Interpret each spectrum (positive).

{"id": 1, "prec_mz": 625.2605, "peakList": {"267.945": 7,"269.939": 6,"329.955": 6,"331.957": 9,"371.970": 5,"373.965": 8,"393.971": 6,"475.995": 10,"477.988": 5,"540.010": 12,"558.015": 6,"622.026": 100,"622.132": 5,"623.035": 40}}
Best ion formula, uncertain: C36H37N2O8+. Some main peaks are unassigned, so the spectrum may be mixed. Retention time: 243 s.

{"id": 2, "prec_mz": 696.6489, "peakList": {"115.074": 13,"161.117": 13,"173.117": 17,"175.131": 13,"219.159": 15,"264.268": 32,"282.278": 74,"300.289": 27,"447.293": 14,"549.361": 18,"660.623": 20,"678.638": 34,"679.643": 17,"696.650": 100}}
C43H86NO5+; most likely C43H85NO5 as [M+H]+. No structure assigned. Retention time: 566 s.
Fragment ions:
115.074 C6H11O2+
219.159 C11H23O4+
264.268 C18H34N+
282.278 C18H36NO+
300.289 C18H38NO2+
678.638 C43H84NO4+ (H2O lost)
696.650 C43H86NO5+ precursor

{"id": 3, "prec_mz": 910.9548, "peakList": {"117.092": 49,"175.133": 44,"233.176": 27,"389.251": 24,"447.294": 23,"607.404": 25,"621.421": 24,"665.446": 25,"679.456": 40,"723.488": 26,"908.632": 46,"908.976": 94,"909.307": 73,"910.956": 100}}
By mass alone: 117.092 C6H13O2+. Retention time: 590 s.

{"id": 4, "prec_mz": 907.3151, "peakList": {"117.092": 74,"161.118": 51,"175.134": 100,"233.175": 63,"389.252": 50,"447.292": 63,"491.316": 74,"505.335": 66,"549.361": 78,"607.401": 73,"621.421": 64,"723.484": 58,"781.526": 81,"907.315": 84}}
By mass alone: 117.092 C6H13O2+. Retention time: 595 s.

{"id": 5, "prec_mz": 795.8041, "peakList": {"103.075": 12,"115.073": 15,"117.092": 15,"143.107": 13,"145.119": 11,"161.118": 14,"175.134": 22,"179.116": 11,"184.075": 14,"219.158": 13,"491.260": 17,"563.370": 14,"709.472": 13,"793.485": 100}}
By mass alone: 143.107 C8H15O2+. Retention time: 595 s.

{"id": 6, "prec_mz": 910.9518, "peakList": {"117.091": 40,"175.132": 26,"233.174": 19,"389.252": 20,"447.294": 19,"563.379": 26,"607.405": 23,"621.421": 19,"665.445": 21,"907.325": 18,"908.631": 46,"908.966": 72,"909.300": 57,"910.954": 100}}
No confident match or formula. Retention time: 622 s.

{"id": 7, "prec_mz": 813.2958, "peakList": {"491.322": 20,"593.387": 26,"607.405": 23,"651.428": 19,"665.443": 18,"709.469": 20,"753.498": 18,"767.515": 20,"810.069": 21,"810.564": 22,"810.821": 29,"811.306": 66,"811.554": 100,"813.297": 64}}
Unknown. Retention time: 642 s.

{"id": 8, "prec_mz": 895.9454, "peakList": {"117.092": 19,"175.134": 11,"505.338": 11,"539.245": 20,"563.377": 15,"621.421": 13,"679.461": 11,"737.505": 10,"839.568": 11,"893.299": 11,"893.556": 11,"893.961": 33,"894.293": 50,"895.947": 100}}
By mass alone: 117.092 C6H13O2+. Retention time: 676 s.

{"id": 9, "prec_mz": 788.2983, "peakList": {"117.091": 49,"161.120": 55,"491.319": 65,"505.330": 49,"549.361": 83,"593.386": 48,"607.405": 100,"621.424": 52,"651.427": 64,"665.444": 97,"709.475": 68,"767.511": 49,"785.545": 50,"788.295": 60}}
Best ion formula, uncertain: C35H50NO19+. Some main peaks are unassigned, so the spectrum may be mixed. Retention time: 698 s.

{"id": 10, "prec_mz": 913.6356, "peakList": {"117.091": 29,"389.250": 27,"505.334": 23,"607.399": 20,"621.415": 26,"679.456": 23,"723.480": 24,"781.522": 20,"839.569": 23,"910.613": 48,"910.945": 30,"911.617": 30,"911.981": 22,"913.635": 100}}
No confident match or formula. Retention time: 719 s.

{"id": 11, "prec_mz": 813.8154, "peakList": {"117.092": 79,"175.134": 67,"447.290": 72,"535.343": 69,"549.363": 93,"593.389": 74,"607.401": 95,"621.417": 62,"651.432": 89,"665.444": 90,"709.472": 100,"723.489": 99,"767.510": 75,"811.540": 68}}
Best ion formula, uncertain: C52H106N2NaO2+. This ion alone may not settle the call. Some main peaks are unassigned, so the spectrum may be mixed. Retention time: 744 s.

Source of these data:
Source: Cyanobacteria
Acquired on: maXis
Study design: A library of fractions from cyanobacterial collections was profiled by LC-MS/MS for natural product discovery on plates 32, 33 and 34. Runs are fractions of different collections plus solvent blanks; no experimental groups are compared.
Study: Cyanobacteria Plate 32 33 34
MassIVE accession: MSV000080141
